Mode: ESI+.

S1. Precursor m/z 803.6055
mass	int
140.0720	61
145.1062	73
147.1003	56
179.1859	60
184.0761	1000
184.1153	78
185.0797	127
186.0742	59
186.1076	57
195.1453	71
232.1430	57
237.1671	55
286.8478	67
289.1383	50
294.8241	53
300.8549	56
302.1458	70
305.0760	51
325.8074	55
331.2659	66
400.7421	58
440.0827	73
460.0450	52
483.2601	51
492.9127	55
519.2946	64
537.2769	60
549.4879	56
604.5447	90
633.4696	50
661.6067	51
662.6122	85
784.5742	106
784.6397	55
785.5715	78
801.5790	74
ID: A weak lead: SM 42:7;O2, C47H83N2O6P, [M+H]+. Elutes at 8.9 min.
Fragment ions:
- 184.0761: C12H10NO+
- 483.2601: C24H40N2O6P+

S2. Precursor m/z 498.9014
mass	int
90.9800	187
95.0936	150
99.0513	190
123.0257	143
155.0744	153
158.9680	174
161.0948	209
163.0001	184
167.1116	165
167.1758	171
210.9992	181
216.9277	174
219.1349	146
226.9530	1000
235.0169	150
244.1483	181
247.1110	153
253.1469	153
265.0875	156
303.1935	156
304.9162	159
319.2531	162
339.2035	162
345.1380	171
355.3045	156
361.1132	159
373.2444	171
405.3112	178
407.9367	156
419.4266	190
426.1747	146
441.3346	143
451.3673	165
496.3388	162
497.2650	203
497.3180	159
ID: Likely inorganic or metal-containing ion. A better scan would help confirm this. Elutes at 13.1 min.

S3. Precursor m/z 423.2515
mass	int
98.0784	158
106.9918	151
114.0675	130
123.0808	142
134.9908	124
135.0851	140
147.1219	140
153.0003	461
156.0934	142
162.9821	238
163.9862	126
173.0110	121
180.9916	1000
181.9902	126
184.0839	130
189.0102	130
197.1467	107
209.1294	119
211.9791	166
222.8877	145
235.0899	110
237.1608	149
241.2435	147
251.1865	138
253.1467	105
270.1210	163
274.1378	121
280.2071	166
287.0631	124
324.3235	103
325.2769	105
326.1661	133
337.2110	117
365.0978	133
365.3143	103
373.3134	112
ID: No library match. Formula: undetermined. Neutral losses: H3PO4 to 325.2769. Low-mass fragments fit 123.0808 C8H11O+. Elutes at 8.0 min.

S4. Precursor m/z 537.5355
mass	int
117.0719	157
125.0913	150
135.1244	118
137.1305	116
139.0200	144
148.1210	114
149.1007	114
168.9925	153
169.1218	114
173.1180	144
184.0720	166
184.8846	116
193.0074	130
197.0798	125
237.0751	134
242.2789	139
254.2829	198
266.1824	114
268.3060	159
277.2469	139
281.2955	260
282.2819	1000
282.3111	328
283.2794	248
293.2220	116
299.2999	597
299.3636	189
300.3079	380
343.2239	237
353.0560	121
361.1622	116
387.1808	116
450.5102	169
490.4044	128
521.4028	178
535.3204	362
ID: Tentative composition C34H69N2O2+. A better scan would help confirm this. Some main peaks are unassigned, so the spectrum may be mixed. Elutes at 11.0 min.

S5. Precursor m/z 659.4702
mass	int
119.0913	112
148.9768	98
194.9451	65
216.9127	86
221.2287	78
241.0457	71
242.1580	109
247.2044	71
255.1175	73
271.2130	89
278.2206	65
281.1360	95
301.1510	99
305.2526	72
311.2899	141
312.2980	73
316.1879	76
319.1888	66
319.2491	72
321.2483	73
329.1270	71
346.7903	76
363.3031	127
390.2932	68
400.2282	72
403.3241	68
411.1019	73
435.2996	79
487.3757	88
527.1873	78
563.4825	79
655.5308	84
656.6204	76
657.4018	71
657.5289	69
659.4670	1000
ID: Tentative composition C34H68NaO10+. This ion alone may not settle the call. Elutes at 9.6 min.

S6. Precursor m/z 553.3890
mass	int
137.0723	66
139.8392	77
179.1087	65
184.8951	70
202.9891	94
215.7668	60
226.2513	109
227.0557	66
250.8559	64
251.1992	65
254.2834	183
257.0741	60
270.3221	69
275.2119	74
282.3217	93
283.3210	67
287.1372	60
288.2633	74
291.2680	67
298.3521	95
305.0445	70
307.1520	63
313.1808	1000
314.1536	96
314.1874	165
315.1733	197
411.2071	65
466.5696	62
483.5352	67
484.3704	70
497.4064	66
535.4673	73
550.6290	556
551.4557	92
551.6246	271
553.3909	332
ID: Tentative composition C33H54NaO5+. A better scan would help confirm this. Elutes at 11.2 min.

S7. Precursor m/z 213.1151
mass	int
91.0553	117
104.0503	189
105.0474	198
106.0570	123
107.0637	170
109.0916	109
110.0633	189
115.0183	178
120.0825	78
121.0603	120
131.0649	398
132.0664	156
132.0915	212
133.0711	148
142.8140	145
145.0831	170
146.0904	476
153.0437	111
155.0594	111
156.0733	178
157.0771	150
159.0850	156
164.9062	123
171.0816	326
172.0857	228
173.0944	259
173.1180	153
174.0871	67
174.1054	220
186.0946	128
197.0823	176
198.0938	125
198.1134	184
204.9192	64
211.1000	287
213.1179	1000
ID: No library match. Formula: undetermined. Low-mass fragments fit 104.0503 C7H6N+. Elutes at 13.3 min.

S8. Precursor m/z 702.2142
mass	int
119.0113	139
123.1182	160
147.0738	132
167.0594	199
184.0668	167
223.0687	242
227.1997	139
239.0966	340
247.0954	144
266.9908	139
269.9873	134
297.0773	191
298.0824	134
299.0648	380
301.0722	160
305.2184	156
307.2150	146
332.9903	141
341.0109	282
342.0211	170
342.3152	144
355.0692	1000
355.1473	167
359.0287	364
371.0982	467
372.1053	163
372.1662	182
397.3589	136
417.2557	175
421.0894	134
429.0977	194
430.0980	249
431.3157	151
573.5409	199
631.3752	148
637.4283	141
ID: Likely siloxane background ion. A better scan would help confirm this. Elutes at 10.2 min.

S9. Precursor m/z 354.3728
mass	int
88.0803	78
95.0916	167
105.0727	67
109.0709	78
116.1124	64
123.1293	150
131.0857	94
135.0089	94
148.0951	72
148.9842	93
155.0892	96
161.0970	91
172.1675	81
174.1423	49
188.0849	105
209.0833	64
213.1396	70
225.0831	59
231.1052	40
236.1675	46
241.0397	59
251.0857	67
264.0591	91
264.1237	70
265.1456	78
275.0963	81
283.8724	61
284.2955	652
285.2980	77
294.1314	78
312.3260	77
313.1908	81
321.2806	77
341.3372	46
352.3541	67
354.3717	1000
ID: C23H48NO+; most likely C23H47NO as [M+H]+. No structure assigned. Elutes at 10.4 min.

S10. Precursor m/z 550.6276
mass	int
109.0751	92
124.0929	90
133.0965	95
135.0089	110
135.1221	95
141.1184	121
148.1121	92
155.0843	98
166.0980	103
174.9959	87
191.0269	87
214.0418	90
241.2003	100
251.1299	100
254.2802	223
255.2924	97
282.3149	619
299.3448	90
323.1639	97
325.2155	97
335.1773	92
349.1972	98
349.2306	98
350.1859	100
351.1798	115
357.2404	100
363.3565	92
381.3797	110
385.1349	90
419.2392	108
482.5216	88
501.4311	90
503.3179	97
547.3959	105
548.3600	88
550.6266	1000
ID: Tentative composition C38H80N+. Elutes at 12.8 min.

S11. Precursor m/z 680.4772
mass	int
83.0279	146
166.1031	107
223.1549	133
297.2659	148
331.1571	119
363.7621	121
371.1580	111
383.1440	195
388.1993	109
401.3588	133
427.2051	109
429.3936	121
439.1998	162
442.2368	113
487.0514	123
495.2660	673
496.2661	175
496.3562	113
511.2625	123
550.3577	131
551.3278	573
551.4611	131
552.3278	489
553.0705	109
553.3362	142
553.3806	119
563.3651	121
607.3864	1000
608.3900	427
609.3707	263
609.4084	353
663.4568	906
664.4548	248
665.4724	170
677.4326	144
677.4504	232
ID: Tentative composition C42H67NO4P+. Elutes at 10.5 min.

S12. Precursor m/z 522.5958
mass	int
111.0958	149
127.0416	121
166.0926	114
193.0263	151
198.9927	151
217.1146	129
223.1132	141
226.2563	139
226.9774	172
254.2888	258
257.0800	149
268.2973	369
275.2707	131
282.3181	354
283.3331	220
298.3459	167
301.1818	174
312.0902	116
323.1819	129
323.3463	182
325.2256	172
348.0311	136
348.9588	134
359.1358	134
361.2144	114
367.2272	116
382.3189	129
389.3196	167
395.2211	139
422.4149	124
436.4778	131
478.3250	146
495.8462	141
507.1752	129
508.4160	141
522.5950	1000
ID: Tentative composition C36H76N+. Some main peaks are unassigned, so the spectrum may be mixed. Elutes at 12.0 min.

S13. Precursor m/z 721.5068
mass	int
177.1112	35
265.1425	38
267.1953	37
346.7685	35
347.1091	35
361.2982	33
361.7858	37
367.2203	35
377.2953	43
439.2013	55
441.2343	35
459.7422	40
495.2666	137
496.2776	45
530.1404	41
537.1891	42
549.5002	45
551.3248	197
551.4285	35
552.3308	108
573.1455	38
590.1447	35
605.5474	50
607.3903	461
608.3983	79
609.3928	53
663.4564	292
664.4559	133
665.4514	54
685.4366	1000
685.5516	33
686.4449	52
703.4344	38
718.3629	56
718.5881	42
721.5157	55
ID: Tentative composition C44H70N2O4P+. This ion alone may not settle the call. Elutes at 10.6 min.

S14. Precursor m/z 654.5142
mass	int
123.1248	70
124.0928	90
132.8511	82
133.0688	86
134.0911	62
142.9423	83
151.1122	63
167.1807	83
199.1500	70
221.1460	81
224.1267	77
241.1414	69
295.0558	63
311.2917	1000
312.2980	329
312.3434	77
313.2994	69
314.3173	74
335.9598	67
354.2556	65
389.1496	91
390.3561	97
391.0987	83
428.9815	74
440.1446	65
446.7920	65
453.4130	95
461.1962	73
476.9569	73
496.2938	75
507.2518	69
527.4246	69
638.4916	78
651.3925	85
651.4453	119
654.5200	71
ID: Tentative composition C34H72NO10+. A better scan would help confirm this. Elutes at 9.7 min.

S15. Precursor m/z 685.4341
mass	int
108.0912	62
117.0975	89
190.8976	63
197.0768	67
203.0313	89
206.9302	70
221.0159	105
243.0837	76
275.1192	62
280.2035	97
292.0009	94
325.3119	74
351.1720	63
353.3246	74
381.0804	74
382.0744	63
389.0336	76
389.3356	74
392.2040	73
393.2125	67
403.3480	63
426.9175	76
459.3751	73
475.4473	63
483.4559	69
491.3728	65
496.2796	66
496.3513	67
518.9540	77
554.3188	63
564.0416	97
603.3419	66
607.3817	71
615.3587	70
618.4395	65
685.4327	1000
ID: Composition C42H63NaO4P+; not identified further. This ion alone may not settle the call. Elutes at 10.4 min.

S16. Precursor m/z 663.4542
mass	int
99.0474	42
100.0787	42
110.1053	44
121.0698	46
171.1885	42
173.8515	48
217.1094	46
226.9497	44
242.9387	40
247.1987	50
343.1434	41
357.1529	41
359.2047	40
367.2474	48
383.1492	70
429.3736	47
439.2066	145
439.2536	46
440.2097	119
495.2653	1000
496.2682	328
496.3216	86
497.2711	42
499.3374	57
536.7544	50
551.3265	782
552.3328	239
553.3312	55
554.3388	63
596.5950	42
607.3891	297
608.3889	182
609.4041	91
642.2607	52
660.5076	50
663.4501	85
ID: [M+H]+ of C42H63O4P, probably Tris(2,4-di-tert-butylphenyl)phosphate, CC(C)(C)c1ccc(OP(=O)(Oc2ccc(C(C)(C)C)cc2C(C)(C)C)Oc2ccc(C(C)(C)C)cc2C(C)(C)C)c(C(C)(C)C)c1. Elutes at 10.6 min.
Structure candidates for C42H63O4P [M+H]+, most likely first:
- Tris(2,4-di-tert-butylphenyl)phosphate, CC(C)(C)c1ccc(OP(=O)(Oc2ccc(C(C)(C)C)cc2C(C)(C)C)Oc2ccc(C(C)(C)C)cc2C(C)(C)C)c(C(C)(C)C)c1, p=0.80
- not listed, p=0.20
Fragment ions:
- 440.2097: C26H33O4P+•
- 495.2653: C30H40O4P+ (loss of C12H24)
- 551.3265: C34H48O4P+ (loss of C8H16)
- 607.3891: C38H56O4P+ (loss of C4H8)
- 609.4041: C38H58O4P+ (loss of C4H6)
- 663.4501: precursor

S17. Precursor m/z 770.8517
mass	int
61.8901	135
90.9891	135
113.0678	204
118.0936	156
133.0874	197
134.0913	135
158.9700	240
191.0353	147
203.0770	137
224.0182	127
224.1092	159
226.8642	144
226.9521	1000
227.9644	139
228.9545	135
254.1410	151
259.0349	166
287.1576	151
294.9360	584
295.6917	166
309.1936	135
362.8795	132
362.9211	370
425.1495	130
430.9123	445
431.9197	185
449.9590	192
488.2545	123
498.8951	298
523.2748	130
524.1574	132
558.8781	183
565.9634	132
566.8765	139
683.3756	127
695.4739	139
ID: Reads as salt cluster ion (C11H7O18F6Na10+). A better scan would help confirm this. Elutes at 13.2 min.

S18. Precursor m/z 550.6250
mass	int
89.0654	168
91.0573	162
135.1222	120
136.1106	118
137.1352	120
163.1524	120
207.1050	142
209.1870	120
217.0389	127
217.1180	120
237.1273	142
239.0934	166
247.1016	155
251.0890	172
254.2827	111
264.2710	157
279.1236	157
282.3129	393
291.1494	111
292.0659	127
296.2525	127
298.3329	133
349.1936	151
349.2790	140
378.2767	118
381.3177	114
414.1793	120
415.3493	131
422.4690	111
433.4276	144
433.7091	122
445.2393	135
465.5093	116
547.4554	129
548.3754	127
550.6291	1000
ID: Tentative composition C38H80N+. A better scan would help confirm this. Some main peaks are unassigned, so the spectrum may be mixed. Elutes at 10.7 min.

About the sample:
Organism or sample type: Mus musculus
MS platform: maXis
Preparation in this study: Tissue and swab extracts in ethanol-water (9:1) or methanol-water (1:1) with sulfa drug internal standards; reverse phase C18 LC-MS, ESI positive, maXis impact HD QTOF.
Sex: female
Extract: ethanol-water (9:1)
Method: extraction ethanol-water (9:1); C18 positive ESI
Genotype: germ free
Health: healthy
Data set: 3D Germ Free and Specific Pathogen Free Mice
